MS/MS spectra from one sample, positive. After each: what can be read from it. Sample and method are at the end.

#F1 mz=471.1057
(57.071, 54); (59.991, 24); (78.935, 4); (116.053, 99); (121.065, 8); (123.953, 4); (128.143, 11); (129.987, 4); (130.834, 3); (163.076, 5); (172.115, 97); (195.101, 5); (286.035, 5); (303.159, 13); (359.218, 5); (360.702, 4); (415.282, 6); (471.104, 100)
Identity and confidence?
Probably not a sample metabolite as such: aluminium adduct ion, AlC17H25O12Na+. It comes off at 6.6 min.

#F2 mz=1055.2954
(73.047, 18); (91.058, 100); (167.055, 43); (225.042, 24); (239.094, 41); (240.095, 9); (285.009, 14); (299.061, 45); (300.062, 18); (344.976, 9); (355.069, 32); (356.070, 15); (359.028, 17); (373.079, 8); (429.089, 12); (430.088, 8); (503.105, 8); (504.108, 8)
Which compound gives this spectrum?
Likely siloxane background ion. It comes off at 7.6 min.

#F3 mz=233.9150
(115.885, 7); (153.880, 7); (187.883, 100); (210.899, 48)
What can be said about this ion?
Likely inorganic or metal-containing ion. It comes off at 6.4 min.

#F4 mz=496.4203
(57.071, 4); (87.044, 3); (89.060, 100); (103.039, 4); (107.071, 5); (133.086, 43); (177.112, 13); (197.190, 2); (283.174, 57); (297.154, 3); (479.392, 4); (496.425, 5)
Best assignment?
By mass alone: 107.071 C4H11O3+, 89.060 C4H9O2+. No confident formula. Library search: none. It comes off at 7.7 min.

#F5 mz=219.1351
(59.061, 11) = C2H7N2+; (94.066, 11) = C6H8N+; (95.061, 17) = C5H7N2+; (109.076, 13) = C6H9N2+; (110.072, 82) = C5H8N3+; (111.079, 17); (111.092, 8) = C6H11N2+; (112.087, 30) = C5H10N3+; (126.077, 10); (136.087, 93) = C7H10N3+ (C3H5N3 lost); (137.082, 57) = C6H9N4+ (C4H6N2 lost); (151.098, 10) = C7H11N4+ (C3H4N2 lost); (154.097, 10); (161.082, 29) = C8H9N4+ (C2H6N2 lost); (177.113, 23); (178.109, 68) = C8H12N5+ (C2H3N lost); (202.108, 25); (219.135, 100) = C10H15N6+ precursor
Annotation?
Tentative composition C10H15N6+. It comes off at 7.7 min.

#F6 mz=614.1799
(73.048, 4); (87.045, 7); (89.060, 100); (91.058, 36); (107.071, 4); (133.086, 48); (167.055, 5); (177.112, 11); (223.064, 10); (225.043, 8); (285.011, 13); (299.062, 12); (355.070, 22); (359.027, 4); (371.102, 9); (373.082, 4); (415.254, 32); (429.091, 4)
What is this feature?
By mass alone: 133.086 C6H13O3+, 89.060 C4H9O2+, 87.045 C4H7O2+. No confident formula. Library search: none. It comes off at 6.6 min.

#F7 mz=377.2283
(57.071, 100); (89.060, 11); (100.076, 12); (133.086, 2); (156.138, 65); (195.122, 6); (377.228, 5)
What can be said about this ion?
By mass alone: 100.076 C5H10NO+, 89.060 C4H9O2+, 57.071 C4H9+. No confident formula. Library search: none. It comes off at 6.0 min.

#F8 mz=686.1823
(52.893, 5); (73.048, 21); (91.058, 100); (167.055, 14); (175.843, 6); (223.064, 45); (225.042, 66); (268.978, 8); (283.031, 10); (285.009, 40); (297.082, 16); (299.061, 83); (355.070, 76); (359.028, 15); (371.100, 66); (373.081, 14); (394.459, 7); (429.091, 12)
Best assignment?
Likely siloxane background ion. It comes off at 7.5 min.

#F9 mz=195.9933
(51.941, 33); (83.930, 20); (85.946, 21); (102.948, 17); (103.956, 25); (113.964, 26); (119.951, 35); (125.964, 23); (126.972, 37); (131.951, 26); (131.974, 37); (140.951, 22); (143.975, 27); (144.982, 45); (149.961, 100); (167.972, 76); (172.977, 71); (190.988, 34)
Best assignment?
Likely inorganic or metal-containing ion. It comes off at 6.1 min.

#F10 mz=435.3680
(57.071, 7) = C4H9+; (89.060, 100); (133.085, 42); (157.881, 7); (239.147, 55); (431.872, 9)
Identity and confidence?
Tentative composition C24H51O6+. Another ion of the same compound would help confirm this. It comes off at 6.0 min.

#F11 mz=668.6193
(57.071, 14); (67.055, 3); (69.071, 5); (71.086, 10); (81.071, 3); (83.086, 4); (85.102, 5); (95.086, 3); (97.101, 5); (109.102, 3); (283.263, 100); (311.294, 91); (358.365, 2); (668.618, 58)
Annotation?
The ion is C41H82NO5+. It comes off at 6.9 min.

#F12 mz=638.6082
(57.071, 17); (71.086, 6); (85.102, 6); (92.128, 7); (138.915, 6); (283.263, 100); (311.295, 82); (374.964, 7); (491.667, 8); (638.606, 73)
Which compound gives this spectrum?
By mass alone: 85.102 C6H13+, 71.086 C5H11+. No confident formula. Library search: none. It comes off at 6.9 min.

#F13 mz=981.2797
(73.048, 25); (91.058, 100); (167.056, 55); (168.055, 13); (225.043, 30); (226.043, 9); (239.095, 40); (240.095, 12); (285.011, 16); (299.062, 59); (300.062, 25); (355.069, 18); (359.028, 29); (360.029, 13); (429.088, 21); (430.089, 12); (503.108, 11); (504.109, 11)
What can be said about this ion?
Likely siloxane background ion. It comes off at 7.4 min.

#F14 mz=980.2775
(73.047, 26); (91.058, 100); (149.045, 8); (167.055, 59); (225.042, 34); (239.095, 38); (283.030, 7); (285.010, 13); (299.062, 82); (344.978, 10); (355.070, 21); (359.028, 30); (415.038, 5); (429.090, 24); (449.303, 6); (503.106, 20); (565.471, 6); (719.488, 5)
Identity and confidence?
Likely siloxane background ion. It comes off at 7.3 min.

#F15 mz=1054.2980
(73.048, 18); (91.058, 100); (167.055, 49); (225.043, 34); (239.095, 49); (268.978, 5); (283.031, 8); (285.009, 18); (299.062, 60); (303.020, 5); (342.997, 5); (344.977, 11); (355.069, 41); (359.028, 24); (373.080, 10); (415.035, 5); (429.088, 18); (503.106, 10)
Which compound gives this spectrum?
Likely siloxane background ion. It comes off at 7.4 min.

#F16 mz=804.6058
(82.093, 3); (87.045, 12) = C4H7O2+; (89.060, 100) = C4H9O2+; (93.887, 4); (107.071, 6) = C4H11O3+; (133.086, 44) = C6H13O3+; (177.112, 11) = C8H17O4+; (477.944, 5); (556.390, 5); (591.361, 25) = C26H55O14+; (609.528, 4); (804.599, 32) = C40H86NO14+ precursor
Best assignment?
Tentative composition C40H86NO14+. Class: Organooxygen compounds. It comes off at 5.8 min.
Structure candidates for C40H82O14 [M+NH4]+, most likely first: CCCCCCCCCCCCCCOCCOCCOCCOCCOCCOCCOCCOCCOCCOCCOCCOCCOCCO 0.42; something else 0.58

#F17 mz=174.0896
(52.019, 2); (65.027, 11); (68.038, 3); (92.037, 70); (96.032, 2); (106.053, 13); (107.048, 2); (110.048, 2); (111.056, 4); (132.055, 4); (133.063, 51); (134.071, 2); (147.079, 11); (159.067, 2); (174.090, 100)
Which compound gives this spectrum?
Neutral losses: HCN to 147.079. No confident formula. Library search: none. It comes off at 7.7 min.

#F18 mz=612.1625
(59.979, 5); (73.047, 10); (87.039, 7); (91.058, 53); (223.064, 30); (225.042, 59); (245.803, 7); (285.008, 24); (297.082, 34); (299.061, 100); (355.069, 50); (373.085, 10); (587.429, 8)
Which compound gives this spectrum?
Likely siloxane background ion. It comes off at 7.2 min.

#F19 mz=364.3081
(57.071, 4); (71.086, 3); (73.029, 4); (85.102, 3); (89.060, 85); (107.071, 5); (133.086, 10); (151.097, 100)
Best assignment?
By mass alone: 133.086 C6H13O3+, 107.071 C4H11O3+, 89.060 C4H9O2+. No confident formula. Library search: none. It comes off at 5.9 min.

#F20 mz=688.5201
(87.045, 7) = C4H7O2+; (89.060, 100) = C4H9O2+; (115.928, 4); (133.086, 41) = C6H13O3+; (177.112, 12) = C8H17O4+; (396.203, 4); (503.308, 32) = C22H47O12+; (688.523, 30) = C34H74NO12+ precursor
Identity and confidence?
Likely formula C34H70O12 ([M+NH4]+, ion C34H74NO12+). Class: Organooxygen compounds. It comes off at 6.7 min.
Structure candidates for C34H70O12 [M+NH4]+, most likely first: CCCCCCCCCCCCOCCOCCOCCOCCOCCOCCOCCOCCOCCOCCOCCO 0.19; CCCCCCCCCCC(C)OCCOCCOCCOCCOCCOCCOCCOCCOCCOCCOCCO (in silico) 0.04; something else 0.77

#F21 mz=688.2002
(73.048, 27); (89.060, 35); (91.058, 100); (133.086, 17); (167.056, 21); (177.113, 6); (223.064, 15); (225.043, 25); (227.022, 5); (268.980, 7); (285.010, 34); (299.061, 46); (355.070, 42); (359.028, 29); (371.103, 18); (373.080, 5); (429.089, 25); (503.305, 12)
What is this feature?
Likely siloxane background ion. It comes off at 7.0 min.

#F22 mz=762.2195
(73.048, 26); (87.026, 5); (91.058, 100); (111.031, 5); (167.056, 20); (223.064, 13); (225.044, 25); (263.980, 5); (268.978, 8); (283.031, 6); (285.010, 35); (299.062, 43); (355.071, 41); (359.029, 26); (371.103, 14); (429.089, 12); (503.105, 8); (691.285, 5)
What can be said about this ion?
Likely siloxane background ion. It comes off at 7.3 min.

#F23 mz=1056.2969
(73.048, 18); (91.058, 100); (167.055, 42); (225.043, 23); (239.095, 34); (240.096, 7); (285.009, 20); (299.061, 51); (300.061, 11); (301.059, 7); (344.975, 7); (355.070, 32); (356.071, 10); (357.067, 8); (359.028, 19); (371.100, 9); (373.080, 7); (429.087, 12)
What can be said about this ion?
Likely siloxane background ion. It comes off at 7.4 min.

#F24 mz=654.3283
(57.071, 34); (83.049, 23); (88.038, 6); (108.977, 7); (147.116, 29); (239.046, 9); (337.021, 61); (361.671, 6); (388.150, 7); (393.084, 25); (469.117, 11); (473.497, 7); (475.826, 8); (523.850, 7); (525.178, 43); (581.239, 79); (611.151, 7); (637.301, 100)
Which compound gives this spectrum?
By mass alone: 83.049 C5H7O+, 57.071 C4H9+. Tentative formulas, best first: C28H52N3O12S+ 0.09. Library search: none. It comes off at 6.0 min.

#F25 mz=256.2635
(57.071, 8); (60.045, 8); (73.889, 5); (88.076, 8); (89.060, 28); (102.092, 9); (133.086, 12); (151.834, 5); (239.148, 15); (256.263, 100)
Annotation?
The ion is C16H34NO+. It comes off at 5.7 min.

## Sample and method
Species: Solanum tuberosum
Mass spectrometer: Orbitrap
Run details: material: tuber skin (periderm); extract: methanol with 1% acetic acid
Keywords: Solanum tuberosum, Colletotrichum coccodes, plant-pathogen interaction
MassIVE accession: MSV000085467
